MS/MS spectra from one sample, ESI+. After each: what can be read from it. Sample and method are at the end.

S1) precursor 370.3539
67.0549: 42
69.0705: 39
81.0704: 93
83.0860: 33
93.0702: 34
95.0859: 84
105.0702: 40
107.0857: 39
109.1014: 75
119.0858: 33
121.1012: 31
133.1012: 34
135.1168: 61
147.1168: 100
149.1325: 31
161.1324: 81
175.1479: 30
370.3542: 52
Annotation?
The ion is C27H45+. Class: Steroids and steroid derivatives. The selected precursor is its M+1 isotope peak. Elutes at 3.8 min.

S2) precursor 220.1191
56.0503: 33 C3H6N+
81.0704: 31 C6H9+
83.0609: 31 C4H7N2+
91.0546: 32 C7H7+
95.0607: 55 C5H7N2+
97.0762: 31 C5H9N2+
98.0719: 38 C4H8N3+
109.0765: 40 C6H9N2+
110.0717: 57 C5H8N3+
112.0873: 42 C5H10N3+
124.0869: 35 C6H10N3+ (C4H4N2O lost)
134.0714: 34 C7H8N3+ (C3H6N2O lost)
136.0866: 63 C7H10N3+ (C3H4N2O lost)
137.0823: 100 C6H9N4+ (C4H5NO lost)
161.0826: 37 C8H9N4+ (C2H5NO lost)
178.1090: 61 C8H12N5+ (C2H2O lost)
179.0923: 91 C8H11N4O+ (C2H3N lost)
220.1184: 48 C10H14N5O+ precursor
Best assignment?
Best ion formula, uncertain: C10H14N5O+. Elutes at 4.3 min.

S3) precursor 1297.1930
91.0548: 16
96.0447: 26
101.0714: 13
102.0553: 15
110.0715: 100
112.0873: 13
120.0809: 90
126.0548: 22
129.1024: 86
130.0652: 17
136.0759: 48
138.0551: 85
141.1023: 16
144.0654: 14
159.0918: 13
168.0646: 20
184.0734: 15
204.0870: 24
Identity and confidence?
Fragments with one fitting formula: 159.0918 C10H11N2+, 144.0654 C6H10NO3+, 130.0652 C9H8N+, 120.0809 C8H10N+, 112.0873 C5H10N3+, 110.0715 C5H8N3+, 102.0553 C4H8NO2+, 101.0714 C4H9N2O+, 96.0447 C5H6NO+, 91.0548 C7H7+. Commonly read as 130.0652 (indole methylene), 120.0809 (phenylalanine immonium), 110.0715 (histidine immonium), though other structures fit. Elutes at 6.0 min.

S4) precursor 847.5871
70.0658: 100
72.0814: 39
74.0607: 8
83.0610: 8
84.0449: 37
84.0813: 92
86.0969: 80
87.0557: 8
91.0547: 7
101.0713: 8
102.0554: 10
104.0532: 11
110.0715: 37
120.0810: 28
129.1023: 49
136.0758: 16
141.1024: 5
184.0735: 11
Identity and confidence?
Fragments with one fitting formula: 120.0810 C8H10N+, 110.0715 C5H8N3+, 102.0554 C4H8NO2+, 101.0713 C4H9N2O+, 91.0547 C7H7+, 87.0557 C3H7N2O+, 86.0969 C5H12N+, 84.0813 C5H10N+, 84.0449 C4H6NO+, 83.0610 C4H7N2+, 74.0607 C3H8NO+, 72.0814 C4H10N+, 70.0658 C4H8N+. Commonly read as 120.0810 (phenylalanine immonium), 110.0715 (histidine immonium), 84.0813 (lysine or pipecolate immonium), though other structures fit. Elutes at 6.0 min.

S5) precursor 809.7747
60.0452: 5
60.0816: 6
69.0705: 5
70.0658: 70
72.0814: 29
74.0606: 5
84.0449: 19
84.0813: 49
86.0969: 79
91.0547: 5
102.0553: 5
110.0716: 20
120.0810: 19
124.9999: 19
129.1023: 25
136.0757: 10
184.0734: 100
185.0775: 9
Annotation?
Fragments with one fitting formula: 120.0810 C8H10N+, 110.0716 C5H8N3+, 102.0553 C4H8NO2+, 86.0969 C5H12N+, 84.0813 C5H10N+, 84.0449 C4H6NO+, 74.0606 C3H8NO+, 72.0814 C4H10N+, 70.0658 C4H8N+, 69.0705 C5H9+, 60.0816 C3H10N+. Commonly read as 120.0810 (phenylalanine immonium), 110.0716 (histidine immonium), 84.0813 (lysine or pipecolate immonium), though other structures fit. Elutes at 6.0 min.

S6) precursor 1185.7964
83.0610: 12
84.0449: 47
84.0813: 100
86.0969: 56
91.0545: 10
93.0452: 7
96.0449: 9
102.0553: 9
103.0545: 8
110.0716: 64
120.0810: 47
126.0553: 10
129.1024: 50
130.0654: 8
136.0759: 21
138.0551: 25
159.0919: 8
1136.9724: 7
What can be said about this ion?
Fragments with one fitting formula: 159.0919 C10H11N2+, 130.0654 C9H8N+, 126.0553 C6H8NO2+, 120.0810 C8H10N+, 110.0716 C5H8N3+, 103.0545 C8H7+, 102.0553 C4H8NO2+, 96.0449 C5H6NO+, 93.0452 C5H5N2+, 91.0545 C7H7+, 86.0969 C5H12N+, 84.0813 C5H10N+, 84.0449 C4H6NO+, 83.0610 C4H7N2+. Commonly read as 120.0810 (phenylalanine immonium), 110.0716 (histidine immonium), 84.0813 (lysine or pipecolate immonium), though other structures fit. Elutes at 6.0 min.

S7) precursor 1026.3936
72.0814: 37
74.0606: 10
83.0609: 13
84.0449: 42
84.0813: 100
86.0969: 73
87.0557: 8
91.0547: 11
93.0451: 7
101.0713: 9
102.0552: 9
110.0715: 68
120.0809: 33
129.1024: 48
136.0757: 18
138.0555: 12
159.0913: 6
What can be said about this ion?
Fragments with one fitting formula: 138.0555 C7H8NO2+, 120.0809 C8H10N+, 110.0715 C5H8N3+, 102.0552 C4H8NO2+, 101.0713 C4H9N2O+, 93.0451 C5H5N2+, 91.0547 C7H7+, 87.0557 C3H7N2O+, 86.0969 C5H12N+, 84.0813 C5H10N+, 84.0449 C4H6NO+, 83.0609 C4H7N2+, 74.0606 C3H8NO+, 72.0814 C4H10N+. Commonly read as 120.0809 (phenylalanine immonium), 110.0715 (histidine immonium), 86.0969 (leucine or isoleucine immonium), though other structures fit. Elutes at 6.1 min.

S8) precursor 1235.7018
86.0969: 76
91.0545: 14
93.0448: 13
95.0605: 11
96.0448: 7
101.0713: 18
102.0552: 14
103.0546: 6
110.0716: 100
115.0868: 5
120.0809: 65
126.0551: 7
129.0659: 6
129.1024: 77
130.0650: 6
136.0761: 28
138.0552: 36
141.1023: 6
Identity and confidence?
Fragments with one fitting formula: 136.0761 C8H10NO+, 130.0650 C9H8N+, 129.0659 C5H9N2O2+, 120.0809 C8H10N+, 115.0868 C5H11N2O+, 110.0716 C5H8N3+, 103.0546 C8H7+, 102.0552 C4H8NO2+, 101.0713 C4H9N2O+, 96.0448 C5H6NO+, 95.0605 C5H7N2+, 93.0448 C5H5N2+, 91.0545 C7H7+, 86.0969 C5H12N+. Commonly read as 136.0761 (tyrosine immonium), 120.0809 (phenylalanine immonium), 110.0716 (histidine immonium), though other structures fit. Elutes at 6.1 min.

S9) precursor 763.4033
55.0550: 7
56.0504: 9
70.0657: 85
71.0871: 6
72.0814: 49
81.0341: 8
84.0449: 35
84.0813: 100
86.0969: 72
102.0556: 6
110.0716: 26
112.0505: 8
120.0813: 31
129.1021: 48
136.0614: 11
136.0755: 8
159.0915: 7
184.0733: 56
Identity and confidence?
Fragments with one fitting formula: 159.0915 C10H11N2+, 120.0813 C8H10N+, 112.0505 C4H6N3O+, 110.0716 C5H8N3+, 102.0556 C4H8NO2+, 86.0969 C5H12N+, 84.0813 C5H10N+, 84.0449 C4H6NO+, 81.0341 C5H5O+, 72.0814 C4H10N+, 70.0657 C4H8N+, 56.0504 C3H6N+, 55.0550 C4H7+. Commonly read as 120.0813 (phenylalanine immonium), 110.0716 (histidine immonium), 84.0813 (lysine or pipecolate immonium), though other structures fit. Elutes at 6.1 min.

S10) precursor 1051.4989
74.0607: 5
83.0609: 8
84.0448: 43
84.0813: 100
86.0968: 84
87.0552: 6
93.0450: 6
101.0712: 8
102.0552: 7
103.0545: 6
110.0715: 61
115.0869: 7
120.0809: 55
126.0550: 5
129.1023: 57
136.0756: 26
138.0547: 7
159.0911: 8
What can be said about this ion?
Fragments with one fitting formula: 120.0809 C8H10N+, 115.0869 C5H11N2O+, 110.0715 C5H8N3+, 103.0545 C8H7+, 102.0552 C4H8NO2+, 101.0712 C4H9N2O+, 93.0450 C5H5N2+, 87.0552 C3H7N2O+, 86.0968 C5H12N+, 84.0813 C5H10N+, 84.0448 C4H6NO+, 83.0609 C4H7N2+, 74.0607 C3H8NO+. Commonly read as 120.0809 (phenylalanine immonium), 110.0715 (histidine immonium), 86.0968 (leucine or isoleucine immonium), though other structures fit. Elutes at 6.2 min.

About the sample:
Sample origin: Mus musculus
Instrument: Q Exactive
Preparation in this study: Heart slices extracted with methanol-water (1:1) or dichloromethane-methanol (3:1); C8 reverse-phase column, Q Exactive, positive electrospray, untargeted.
Method: C8 column, positive mode, Q Exactive
Latitude and longitude as deposited: 35.19 N, 97.44 W
Material: heart slices
Extract: methanol-water (1:1)
Data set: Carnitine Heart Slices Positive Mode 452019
